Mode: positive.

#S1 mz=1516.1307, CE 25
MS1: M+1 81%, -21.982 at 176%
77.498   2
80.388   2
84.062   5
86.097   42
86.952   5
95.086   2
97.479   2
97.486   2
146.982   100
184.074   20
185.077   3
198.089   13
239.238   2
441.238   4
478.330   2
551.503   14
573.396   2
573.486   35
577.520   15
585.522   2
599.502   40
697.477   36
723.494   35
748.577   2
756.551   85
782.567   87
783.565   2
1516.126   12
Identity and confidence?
Tentative composition C84H161N2O16P2+. Another ion of the same compound would help confirm this. Some main peaks are unassigned, so the spectrum may be mixed. RT = 564 s

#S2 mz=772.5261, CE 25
86.097   4 = C5H12N+
120.966   1
125.000   2
164.008   2
184.074   100
631.506   1
729.483   2
What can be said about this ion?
Tentative composition C43H76NNaO7P+. Class: Glycerophospholipids. A better scan would help confirm this. Estimated probability 0.75. The spectrum may be mixed. RT = 554 s

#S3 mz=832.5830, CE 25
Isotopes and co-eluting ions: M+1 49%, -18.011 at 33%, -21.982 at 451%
81.071   4
83.086   2
85.941   1
85.946   2
86.097   40 = C5H12N+
95.086   3
97.102   2
107.086   1
109.101   3
121.102   3
135.117   1
146.982   95 = C2H5NaO4P+
163.148   1
184.073   12
265.252   1
467.255   2
491.255   2
504.341   1
534.708   1
627.535   20 = C39H72NaO4+
649.517   100
745.471   1
773.509   45
832.582   45 = C46H84NNaO8P+ (precursor)
Annotation?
Ion formula C46H84NNaO8P+; adduct and structure open. Class: Glycerophospholipids. Estimated probability 0.97. RT = 544 s

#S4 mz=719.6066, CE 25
86.097   4
104.108   1
125.000   2
184.074   100 = C5H15NO4P+
185.077   13
Which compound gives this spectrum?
Likely formula C40H83N2O6P ([M+H]+, ion C40H84N2O6P+). Estimated probability 0.89. The spectrum may be mixed. RT = 551 s

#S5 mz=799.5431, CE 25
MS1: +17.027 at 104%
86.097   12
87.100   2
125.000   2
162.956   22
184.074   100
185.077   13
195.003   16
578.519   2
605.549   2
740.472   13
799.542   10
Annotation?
A weak lead: PC O-34:2;O, C42H82NO8P, [M+K]+. What was isolated is the M+1 isotope of that ion. Estimated probability 0.60. RT = 572 s

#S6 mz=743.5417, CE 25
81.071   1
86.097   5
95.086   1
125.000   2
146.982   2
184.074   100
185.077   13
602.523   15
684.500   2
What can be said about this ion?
Ion formula C41H77NO8P+; adduct and structure open. What was isolated is the M+1 isotope of that ion. Estimated probability 0.98. The spectrum may be mixed. RT = 551 s

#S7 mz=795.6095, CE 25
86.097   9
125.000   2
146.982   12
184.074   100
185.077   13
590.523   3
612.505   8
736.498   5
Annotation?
Probably PC O-38:5, C46H84NO7P, as [M+H]+. What was isolated is the M+1 isotope of that ion. Estimated probability 0.90. The spectrum may be mixed. RT = 547 s

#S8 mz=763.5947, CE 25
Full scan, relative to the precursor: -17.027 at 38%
86.097   5 = C5H12N+
87.101   2
102.128   3
125.000   2
167.980   2
184.074   100 = C5H15NO4P+
185.077   37
186.078   28
187.081   3
Best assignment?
Tentative composition C41H84N2O8P+. Estimated probability 0.68. RT = 586 s

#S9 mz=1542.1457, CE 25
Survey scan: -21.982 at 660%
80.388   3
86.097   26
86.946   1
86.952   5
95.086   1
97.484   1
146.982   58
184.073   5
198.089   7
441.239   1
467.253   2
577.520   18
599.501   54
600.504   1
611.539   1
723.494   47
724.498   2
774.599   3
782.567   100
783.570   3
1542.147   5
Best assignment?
Tentative composition C84H164N2NaO16P2+. Another ion of the same compound would help confirm this. Some main peaks are unassigned, so the spectrum may be mixed. RT = 567 s

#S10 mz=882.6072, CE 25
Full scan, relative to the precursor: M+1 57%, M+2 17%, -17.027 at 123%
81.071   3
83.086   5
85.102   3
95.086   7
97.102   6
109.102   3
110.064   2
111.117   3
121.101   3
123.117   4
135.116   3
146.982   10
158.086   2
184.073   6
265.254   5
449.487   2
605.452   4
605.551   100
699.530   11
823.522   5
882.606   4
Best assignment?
Ion formula C45H89NO13P+; adduct and structure open. RT = 550 s

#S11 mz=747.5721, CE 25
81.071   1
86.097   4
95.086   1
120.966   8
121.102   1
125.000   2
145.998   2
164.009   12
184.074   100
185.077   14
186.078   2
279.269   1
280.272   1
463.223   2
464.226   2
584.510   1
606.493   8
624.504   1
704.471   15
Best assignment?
Probably PC 33:1, C41H80NO8P, as [M+H]+. What was isolated is the M+1 isotope of that ion. Estimated probability 0.85. The spectrum may be mixed. RT = 555 s

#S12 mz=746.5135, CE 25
86.097   4
120.966   3
125.000   2
164.008   4
184.074   100 = C5H15NO4P+
185.077   1
463.222   1
605.491   3
703.467   5
746.519   2 = C43H73NO7P+ (precursor)
Which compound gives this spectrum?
Tentative composition C43H73NO7P+. Another ion of the same compound would help confirm this. Estimated probability 0.62. The spectrum may be mixed. RT = 550 s

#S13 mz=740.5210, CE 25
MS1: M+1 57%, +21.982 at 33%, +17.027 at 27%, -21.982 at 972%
81.071   3
83.086   3
85.102   2
86.097   2
95.086   3
97.102   2
109.102   2
120.966   49
123.117   1
145.998   4
146.982   5 = C2H5NaO4P+
164.008   100 = C2H8NNaO4P+
184.074   3
239.237   2
415.224   3
433.231   1
441.239   4
535.505   1
557.490   2
577.428   2
577.520   40 = C35H70NaO4+ (loss of C4H6NO4P)
599.501   51
614.630   1
617.511   2
681.484   7
697.480   24 = C37H71NaO8P+ (loss of C2H5N)
740.521   31 = C39H76NNaO8P+ (precursor)
What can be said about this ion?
Likely formula C39H76NO8P ([M+Na]+, ion C39H76NNaO8P+). Class: Glycerophospholipids. Estimated probability 0.87. RT = 584 s

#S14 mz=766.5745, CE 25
79.055   6 = C6H7+
81.071   11 = C6H9+
83.086   6 = C6H11+
85.102   6 = C6H13+
86.097   4
91.055   9 = C7H7+
93.071   7 = C7H9+
95.086   15 = C7H11+
97.102   6 = C7H13+
105.070   6 = C8H9+
107.086   5 = C8H11+
109.102   8 = C8H13+
111.117   3
117.070   7 = C9H9+
119.086   7 = C9H11+
121.101   5 = C9H13+
123.117   4
131.086   8 = C10H11+
133.101   5 = C10H13+
145.101   5 = C11H13+
159.117   4 = C12H15+
184.074   60 = C5H15NO4P+
201.164   6 = C15H21+
267.269   4
328.263   5
341.305   63
395.316   3
625.519   100 = C34H74O7P+ (loss of C10H7N)
Which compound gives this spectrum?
Ion formula C44H81NO7P+; adduct and structure open. Class: Glycerophospholipids. A better scan would help confirm this. Estimated probability 0.98. The spectrum may be mixed. RT = 545 s

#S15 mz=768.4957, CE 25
86.097   5 = C5H12N+
104.107   1
125.000   2
146.982   1
184.074   100
627.535   5
768.486   4
What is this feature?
Tentative composition C40H76KNO8P+. The spectrum may be mixed. RT = 554 s

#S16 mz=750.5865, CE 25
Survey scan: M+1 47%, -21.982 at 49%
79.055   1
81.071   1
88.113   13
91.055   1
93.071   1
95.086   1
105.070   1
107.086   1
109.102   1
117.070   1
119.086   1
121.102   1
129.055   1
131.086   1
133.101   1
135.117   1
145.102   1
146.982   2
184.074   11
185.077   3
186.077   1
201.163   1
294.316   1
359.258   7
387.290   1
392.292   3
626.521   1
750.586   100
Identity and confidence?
Small ions: 135.117 C10H15+, 131.086 C10H11+, 121.102 C9H13+, 119.086 C9H11+, 117.070 C9H9+, 109.102 C8H13+, 107.086 C8H11+, 95.086 C7H11+, 93.071 C7H9+, 91.055 C7H7+, 88.113 C5H14N+, 81.071 C6H9+, 79.055 C6H7+. RT = 584 s

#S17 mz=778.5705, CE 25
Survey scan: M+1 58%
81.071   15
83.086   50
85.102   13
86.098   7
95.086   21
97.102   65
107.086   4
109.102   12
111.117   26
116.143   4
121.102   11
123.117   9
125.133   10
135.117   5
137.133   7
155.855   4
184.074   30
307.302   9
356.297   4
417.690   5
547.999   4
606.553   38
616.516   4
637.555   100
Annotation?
Neutral losses: C2H8NO4P to 637.555. Small ions: 137.133 C10H17+, 135.117 C10H15+, 125.133 C9H17+, 123.117 C9H15+, 121.102 C9H13+, 111.117 C8H15+, 109.102 C8H13+, 97.102 C7H13+, 95.086 C7H11+, 85.102 C6H13+, 83.086 C6H11+, 81.071 C6H9+. RT = 572 s

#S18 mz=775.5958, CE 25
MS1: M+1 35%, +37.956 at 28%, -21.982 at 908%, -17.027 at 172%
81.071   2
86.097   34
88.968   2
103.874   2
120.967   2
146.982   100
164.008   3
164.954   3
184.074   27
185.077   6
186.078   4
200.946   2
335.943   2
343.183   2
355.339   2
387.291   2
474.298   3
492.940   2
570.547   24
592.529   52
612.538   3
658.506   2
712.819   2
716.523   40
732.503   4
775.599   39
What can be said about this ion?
Ion formula C42H84N2O8P+; adduct and structure open. Another ion of the same compound would help confirm this. RT = 564 s

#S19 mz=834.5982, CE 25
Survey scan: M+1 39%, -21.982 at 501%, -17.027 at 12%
81.071   3
83.087   1
86.097   38 = C5H12N+
95.086   3
97.102   1
109.102   3
121.102   2
125.000   2
135.117   1
142.168   1
146.982   100 = C2H5NaO4P+
147.986   1
149.133   1
184.074   71
463.219   4
465.236   2
467.255   2
493.268   2
629.459   1
629.551   19 = C39H74NaO4+
651.532   76
651.625   1
651.645   3
747.490   22
766.555   1
775.378   2
775.524   42
834.602   49 = C46H86NNaO8P+ (precursor)
What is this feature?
Likely formula C46H86NO8P ([M+Na]+, ion C46H86NNaO8P+). Class: Glycerophospholipids. Estimated probability 0.80. RT = 583 s

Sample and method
Sample origin: Homo sapiens
Acquired on: Thermo Q Exactive Orbitrap
Strain: RCC4
Extract: methanol-chloroform lipid extraction
Material: renal cancer cells
Method: positive ion mode
Genotype: STBD1 knockdown (shSTBD1)
Medium: DMEM with 10% fetal bovine serum
Title: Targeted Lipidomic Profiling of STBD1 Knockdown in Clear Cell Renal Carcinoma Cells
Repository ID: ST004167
